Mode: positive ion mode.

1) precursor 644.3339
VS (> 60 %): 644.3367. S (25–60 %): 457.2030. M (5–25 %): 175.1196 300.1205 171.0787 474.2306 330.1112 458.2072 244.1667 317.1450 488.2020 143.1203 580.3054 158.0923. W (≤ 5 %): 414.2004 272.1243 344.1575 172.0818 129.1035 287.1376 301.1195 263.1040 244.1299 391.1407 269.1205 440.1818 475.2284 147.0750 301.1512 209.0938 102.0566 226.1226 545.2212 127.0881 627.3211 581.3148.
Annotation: Likely formula C26H45N9O10 ([M+H]+, ion C26H46N9O10+). Observed at 2.4 min.
Fragment ions: 129.1035 C6H13N2O+ | 158.0923 C6H12N3O2+ | 171.0787 C10H9N3+• | 175.1196 C6H15N4O2+ | 209.0938 C10H13N2O3+ | 226.1226 C15H16NO+ | 244.1667 C11H22N3O3+ | 269.1205 C6H17N6O6+ | 272.1243 C11H18N3O5+ | 414.2004 C17H28N5O7+ | 580.3054 C21H42N9O10+ (C5H4 lost) | 644.3367 C26H46N9O10+ precursor

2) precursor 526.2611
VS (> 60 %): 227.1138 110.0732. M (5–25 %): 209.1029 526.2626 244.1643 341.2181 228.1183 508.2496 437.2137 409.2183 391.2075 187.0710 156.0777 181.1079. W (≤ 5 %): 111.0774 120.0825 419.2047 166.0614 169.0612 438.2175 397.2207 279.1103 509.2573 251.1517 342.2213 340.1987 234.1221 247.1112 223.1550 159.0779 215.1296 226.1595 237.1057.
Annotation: [M+H]+ of C22H35N7O8; a weak lead is CC(C)CC(NC(=O)CNC(=O)C(N)CCC(=O)O)C(=O)NC(Cc1cnc[nH]1)C(=O)NC(C)C(=O)O or something close to it. Class: Polypeptides. Observed at 2.6 min.
Chance of each structure for C22H35N7O8 [M+H]+: CC(C)CC(NC(=O)CNC(=O)C(N)CCC(=O)O)C(=O)NC(Cc1cnc[nH]1)C(=O)NC(C)C(=O)O (0.24) | CCC(C)C(NC(=O)CNC(=O)C(N)CCC(=O)O)C(=O)NC(Cc1cnc[nH]1)C(=O)NC(C)C(=O)O (in silico) (0.03) | none of these (0.73)
Fragment ions: 156.0777 C6H10N3O2+ | 166.0614 C7H8N3O2+ | 187.0710 C7H11N2O4+ | 391.2075 C17H31N2O8+ (C5H5N5 lost) | 419.2047 C19H27N6O5+ (C3H9NO3 lost) | 437.2137 C19H29N6O6+ (C3H7NO2 lost) | 526.2626 C22H36N7O8+ precursor

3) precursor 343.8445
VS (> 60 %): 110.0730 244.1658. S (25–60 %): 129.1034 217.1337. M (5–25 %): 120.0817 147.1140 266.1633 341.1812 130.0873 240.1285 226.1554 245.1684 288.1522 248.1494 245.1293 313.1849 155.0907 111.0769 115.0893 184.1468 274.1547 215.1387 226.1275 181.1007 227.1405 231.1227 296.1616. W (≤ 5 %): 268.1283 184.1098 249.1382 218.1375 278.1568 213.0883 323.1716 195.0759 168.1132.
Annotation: Fragments with one fitting formula: 130.0873 C6H12NO2+, 129.1034 C6H13N2O+, 120.0817 C8H10N+. Observed at 2.7 min.

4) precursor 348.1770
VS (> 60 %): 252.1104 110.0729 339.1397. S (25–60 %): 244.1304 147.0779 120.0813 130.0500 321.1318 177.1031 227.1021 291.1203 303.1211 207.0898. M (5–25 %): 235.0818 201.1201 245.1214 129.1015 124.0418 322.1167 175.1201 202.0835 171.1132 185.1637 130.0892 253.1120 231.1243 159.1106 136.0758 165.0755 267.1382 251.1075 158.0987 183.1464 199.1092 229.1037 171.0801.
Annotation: Ion formula probably C14H26N3O7+. This spectrum alone may not be enough to confirm it. Observed at 2.8 min.
Chance of each structure for C14H25N3O7 [M+H]+: Thr-Glu-Val, CC(C)C(NC(=O)C(CCC(=O)O)NC(=O)C(N)C(C)O)C(=O)O (0.25) | none of these (0.75)
Fragment ions: 120.0813 C8H10N+ | 130.0500 C5H8NO3+ | 136.0758 C8H10NO+ | 147.0779 C5H11N2O3+ | 165.0755 C6H13O5+ (C8H13N3O2 lost) | 171.0801 C12H11O+ (C2H15N3O6 lost) | 171.1132 C8H15N2O2+ (C6H11NO5 lost) | 177.1031 C10H13N2O+ (C4H13NO6 lost) | 199.1092 C9H15N2O3+ (C5H11NO4 lost) | 202.0835 C7H12N3O4+ (C7H14O3 lost) | 207.0898 C11H13NO3+• | 227.1021 C10H15N2O4+ (C4H11NO3 lost) | 231.1243 C11H19O5+ (C3H7N3O2 lost) | 235.0818 C9H15O7+ (C5H11N3 lost) | 244.1304 C10H18N3O4+ (C4H8O3 lost) | 252.1104 C12H16N2O4+• | 291.1203 C11H19N2O7+ (C3H7N lost) | 303.1211 C12H19N2O7+ (C2H7N lost)

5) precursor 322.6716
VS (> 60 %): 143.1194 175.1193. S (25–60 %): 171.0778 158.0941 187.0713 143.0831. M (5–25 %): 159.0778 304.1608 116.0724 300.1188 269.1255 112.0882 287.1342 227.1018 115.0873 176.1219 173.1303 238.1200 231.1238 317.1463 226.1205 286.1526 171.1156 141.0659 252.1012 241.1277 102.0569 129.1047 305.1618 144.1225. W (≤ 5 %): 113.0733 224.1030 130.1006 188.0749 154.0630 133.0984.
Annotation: Fragments with one fitting formula: 115.0873 C5H11N2O+. Observed at 2.3 min.

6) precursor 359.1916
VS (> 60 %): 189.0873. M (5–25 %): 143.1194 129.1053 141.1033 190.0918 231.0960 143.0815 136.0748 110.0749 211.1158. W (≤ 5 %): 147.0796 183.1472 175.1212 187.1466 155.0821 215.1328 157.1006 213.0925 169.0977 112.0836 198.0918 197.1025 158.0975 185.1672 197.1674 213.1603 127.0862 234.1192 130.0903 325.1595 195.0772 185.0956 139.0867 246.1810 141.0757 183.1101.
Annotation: Fragments with one fitting formula: 143.0815 C6H11N2O2+, 141.1033 C7H13N2O+. Observed at 2.3 min.

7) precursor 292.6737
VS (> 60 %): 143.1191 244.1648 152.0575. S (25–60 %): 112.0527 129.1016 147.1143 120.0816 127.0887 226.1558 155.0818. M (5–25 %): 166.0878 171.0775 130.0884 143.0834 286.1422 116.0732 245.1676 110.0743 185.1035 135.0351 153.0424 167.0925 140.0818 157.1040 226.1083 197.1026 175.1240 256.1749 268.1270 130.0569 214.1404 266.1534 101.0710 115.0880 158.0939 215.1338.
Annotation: Not annotated. Observed at 2.8 min.

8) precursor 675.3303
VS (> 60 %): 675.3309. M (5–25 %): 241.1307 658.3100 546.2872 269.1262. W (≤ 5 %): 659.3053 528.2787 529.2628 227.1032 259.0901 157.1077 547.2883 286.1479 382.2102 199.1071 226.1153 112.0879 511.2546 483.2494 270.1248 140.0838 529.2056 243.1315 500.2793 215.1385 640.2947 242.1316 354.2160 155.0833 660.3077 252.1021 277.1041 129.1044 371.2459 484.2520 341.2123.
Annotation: Likely formula C27H46N8O12 ([M+H]+, ion C27H47N8O12+). Observed at 2.2 min.
Chance of each structure for C27H46N8O12 [M+H]+: CC(C)CC(NC(=O)C(CCC(=O)O)NC(=O)C(N)CCCN=C(N)N)C(=O)NC(CCC(=O)O)C(=O)NC(CCC(=O)O)C(=O)O (0.16) | CCC(C)C(NC(=O)C(CCC(=O)O)NC(=O)C(N)CCCNC(=N)N)C(=O)NC(CCC(=O)O)C(=O)NC(CCC(=O)O)C(=O)O (in silico) (0.05) | none of these (0.79)
Fragment ions: 112.0879 C5H10N3+ | 226.1153 C5H16N5O5+ | 227.1032 C10H15N2O4+ | 241.1307 C10H17N4O3+ | 252.1021 C16H14NO2+ | 270.1248 C15H16N3O2+ | 640.2947 C27H42N7O11+ (H2O + NH3 lost) | 658.3100 C27H44N7O12+ (NH3 lost) | 659.3053 C26H43N8O12+ (CH4 lost) | 675.3309 C27H47N8O12+ precursor

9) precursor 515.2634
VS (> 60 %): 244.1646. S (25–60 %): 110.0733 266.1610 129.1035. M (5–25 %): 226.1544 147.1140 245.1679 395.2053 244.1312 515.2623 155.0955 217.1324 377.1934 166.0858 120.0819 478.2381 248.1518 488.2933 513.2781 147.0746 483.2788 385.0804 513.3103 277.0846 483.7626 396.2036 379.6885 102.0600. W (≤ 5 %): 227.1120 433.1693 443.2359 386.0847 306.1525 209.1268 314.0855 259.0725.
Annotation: Fragments with one fitting formula: 129.1035 C6H13N2O+, 120.0819 C8H10N+. Observed at 2.6 min.

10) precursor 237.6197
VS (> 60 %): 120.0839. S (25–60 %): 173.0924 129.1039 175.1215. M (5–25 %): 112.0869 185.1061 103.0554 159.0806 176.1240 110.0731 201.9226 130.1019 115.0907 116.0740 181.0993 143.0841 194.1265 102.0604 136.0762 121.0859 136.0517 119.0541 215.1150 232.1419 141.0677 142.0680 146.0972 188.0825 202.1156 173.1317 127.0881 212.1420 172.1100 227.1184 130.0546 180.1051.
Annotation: No annotation. Observed at 2.3 min.

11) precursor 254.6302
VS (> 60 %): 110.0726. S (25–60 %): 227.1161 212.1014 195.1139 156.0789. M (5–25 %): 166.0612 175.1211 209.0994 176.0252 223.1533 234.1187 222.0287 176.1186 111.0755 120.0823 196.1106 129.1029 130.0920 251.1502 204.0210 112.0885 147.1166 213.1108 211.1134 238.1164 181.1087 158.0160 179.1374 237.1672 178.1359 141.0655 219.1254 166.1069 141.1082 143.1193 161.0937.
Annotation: Unassigned. Observed at 2.7 min.

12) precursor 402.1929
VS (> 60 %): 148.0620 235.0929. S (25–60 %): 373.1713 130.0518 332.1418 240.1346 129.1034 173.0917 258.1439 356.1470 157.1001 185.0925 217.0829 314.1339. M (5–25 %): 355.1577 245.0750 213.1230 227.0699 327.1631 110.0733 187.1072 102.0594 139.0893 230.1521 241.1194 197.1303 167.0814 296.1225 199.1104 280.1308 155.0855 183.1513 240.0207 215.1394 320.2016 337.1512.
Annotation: Precursor loses C2H5NO2 to 327.1631. Fragments with one fitting formula: 155.0855 C12H11+, 129.1034 C6H13N2O+. Observed at 2.7 min.

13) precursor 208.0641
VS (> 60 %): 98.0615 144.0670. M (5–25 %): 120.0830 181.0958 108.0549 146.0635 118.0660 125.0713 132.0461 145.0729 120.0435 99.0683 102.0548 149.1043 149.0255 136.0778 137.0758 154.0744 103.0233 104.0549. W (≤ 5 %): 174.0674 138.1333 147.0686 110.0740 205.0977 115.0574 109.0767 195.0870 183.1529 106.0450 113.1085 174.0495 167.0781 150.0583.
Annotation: Ion formula probably C7H14NO4S+. This scan alone may not settle the call. Observed at 2.6 min.

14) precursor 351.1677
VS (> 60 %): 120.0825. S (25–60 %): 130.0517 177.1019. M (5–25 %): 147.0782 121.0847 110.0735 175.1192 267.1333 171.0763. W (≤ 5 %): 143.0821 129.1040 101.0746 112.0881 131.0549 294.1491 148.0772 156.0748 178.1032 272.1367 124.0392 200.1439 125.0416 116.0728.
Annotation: The ion is C16H23N4O5+. Some main peaks are unassigned, so the spectrum may be mixed. Observed at 2.7 min.

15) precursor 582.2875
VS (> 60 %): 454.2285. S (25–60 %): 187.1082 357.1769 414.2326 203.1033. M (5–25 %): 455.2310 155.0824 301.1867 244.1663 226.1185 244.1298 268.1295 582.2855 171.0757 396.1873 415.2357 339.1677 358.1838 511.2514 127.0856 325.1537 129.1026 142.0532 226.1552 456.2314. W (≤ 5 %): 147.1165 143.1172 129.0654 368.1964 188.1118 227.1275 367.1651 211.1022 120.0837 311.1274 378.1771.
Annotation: Likely formula C25H39N7O9 ([M+H]+, ion C25H40N7O9+). Observed at 2.6 min.
Chance of each structure for C25H39N7O9 [M+H]+: CC(N)C(=O)NCC(=O)N1CCCC1C(=O)N1CC(O)CC1C(=O)NCC(=O)N1CCCC1C(=O)NC(C)C(=O)O (in silico) (0.16) | none of these (0.84)
Fragment ions: 129.1026 C6H13N2O+ | 147.1165 C11H15+ | 155.0824 C7H11N2O2+ | 171.0757 C5H9N5O2+• | 187.1082 C8H15N2O3+ | 203.1033 C8H15N2O4+ | 226.1185 C10H16N3O3+ | 226.1552 C11H20N3O2+ | 244.1663 C11H22N3O3+ | 268.1295 C12H18N3O4+ | 357.1769 C15H25N4O6+ | 414.2326 C13H32N7O8+ (C12H8O lost) | 511.2514 C22H35N6O8+ (C3H5NO lost) | 582.2855 C25H40N7O9+ precursor

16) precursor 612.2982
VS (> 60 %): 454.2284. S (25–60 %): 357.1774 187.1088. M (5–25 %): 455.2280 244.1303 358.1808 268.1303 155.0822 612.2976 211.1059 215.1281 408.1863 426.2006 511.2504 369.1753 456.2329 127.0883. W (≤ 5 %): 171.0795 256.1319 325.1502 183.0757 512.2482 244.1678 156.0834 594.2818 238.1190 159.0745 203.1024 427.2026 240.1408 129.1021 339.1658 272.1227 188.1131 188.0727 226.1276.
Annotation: Ion formula probably C26H42N7O10+. Observed at 2.7 min.
Fragment ions: 155.0822 C7H11N2O2+ | 187.1088 C8H15N2O3+ | 215.1281 C11H19O4+ | 256.1319 C12H14N7+ | 426.2006 C18H28N5O7+ (C8H14N2O3 lost) | 511.2504 C22H35N6O8+ (C4H7NO2 lost) | 612.2976 C26H42N7O10+ precursor

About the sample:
Organism or sample type: Cutibacterium acnes
Instrument: maXis
Preparation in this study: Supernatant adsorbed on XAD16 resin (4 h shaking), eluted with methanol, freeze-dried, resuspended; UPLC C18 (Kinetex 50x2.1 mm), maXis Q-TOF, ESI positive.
Medium: BHI liquid medium
Material: culture supernatant XAD16 extract
Treatment: monoculture
Method: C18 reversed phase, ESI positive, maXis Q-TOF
Strain: KPA171202
Setting: anaerobic culture
Project: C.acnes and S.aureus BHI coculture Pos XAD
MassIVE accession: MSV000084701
